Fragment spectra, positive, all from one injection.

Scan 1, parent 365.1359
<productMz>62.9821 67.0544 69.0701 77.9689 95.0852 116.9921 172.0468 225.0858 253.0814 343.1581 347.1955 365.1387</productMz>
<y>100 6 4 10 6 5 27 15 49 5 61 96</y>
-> Tentative composition C20H22NaO5+. A better scan would help confirm this. Eluted at 6.6 min.

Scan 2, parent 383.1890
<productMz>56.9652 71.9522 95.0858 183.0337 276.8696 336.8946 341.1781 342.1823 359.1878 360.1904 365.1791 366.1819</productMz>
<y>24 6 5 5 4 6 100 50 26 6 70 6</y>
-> Precursor loses H2O to 365.1791, C2H2O to 341.1781. No formula scored well. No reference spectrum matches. Eluted at 6.6 min.

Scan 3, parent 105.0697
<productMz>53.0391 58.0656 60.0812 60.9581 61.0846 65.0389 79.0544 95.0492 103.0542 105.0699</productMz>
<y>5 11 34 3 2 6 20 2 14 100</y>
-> The ion is C8H9+. Eluted at 6.6 min.

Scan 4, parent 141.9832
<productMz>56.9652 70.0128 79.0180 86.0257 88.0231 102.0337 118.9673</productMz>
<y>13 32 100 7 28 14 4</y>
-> Low-mass fragments fit 79.0180 C5H3O+. No formula scored well. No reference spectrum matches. Eluted at 6.6 min.

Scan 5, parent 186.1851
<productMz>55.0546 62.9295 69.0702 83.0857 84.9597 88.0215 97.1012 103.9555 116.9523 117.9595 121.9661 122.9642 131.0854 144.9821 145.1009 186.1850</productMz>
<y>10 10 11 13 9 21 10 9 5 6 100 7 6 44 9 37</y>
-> Tentative composition C11H24NO+. This spectrum alone may not be enough to confirm it. Some main peaks are unassigned, so the spectrum may be mixed. Eluted at 6.6 min.

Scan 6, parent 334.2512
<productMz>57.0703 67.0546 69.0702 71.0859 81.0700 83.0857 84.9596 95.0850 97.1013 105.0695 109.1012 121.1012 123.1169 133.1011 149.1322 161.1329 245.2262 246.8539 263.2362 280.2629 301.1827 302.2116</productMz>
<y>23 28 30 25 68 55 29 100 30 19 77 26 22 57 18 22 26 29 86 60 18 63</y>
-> Low-mass fragments fit 161.1329 C12H17+, 149.1322 C11H17+, 133.1011 C10H13+, 123.1169 C9H15+, 121.1012 C9H13+, 109.1012 C8H13+, 105.0695 C8H9+, 97.1013 C7H13+, 95.0850 C7H11+, 83.0857 C6H11+, 81.0700 C6H9+, 71.0859 C5H11+, 69.0702 C5H9+, 67.0546 C5H7+, 57.0703 C4H9+. No formula scored well. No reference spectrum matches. Eluted at 6.6 min.

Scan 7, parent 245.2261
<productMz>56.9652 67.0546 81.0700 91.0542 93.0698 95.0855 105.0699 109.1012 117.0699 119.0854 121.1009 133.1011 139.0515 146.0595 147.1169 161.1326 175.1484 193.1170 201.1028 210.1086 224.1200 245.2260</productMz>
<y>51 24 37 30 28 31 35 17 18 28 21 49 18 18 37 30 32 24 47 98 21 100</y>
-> The ion is C18H29+. (p = 0.94). Eluted at 6.6 min.
Fragment ions: 67.0546: C5H7+ | 81.0700: C6H9+ | 91.0542: C7H7+ | 93.0698: C7H9+ | 95.0855: C7H11+ | 105.0699: C8H9+ | 109.1012: C8H13+ | 117.0699: C9H9+ | 119.0854: C9H11+ | 121.1009: C9H13+ | 133.1011: C10H13+ | 147.1169: C11H15+ | 161.1326: C12H17+ | 175.1484: C13H19+ | 245.2260: precursor

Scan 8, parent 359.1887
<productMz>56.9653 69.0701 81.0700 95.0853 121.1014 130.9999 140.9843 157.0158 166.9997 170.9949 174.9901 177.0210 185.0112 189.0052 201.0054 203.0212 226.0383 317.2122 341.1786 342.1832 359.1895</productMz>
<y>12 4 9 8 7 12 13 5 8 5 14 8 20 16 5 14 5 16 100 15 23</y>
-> Likely calcium adduct ion: CaC17H34NO2Cl+. (p = 0.53). Eluted at 6.6 min.

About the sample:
Organism: Mus musculus
MS platform: Q Exactive
Preparation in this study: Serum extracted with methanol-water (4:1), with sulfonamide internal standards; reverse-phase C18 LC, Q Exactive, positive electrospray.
Material: serum
Method: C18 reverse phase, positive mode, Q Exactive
Strain: C57BL/6N
Extract: methanol-water (4:1)
Treatment: sleep deprivation
Dataset: ONR Primary - plasma
Accession: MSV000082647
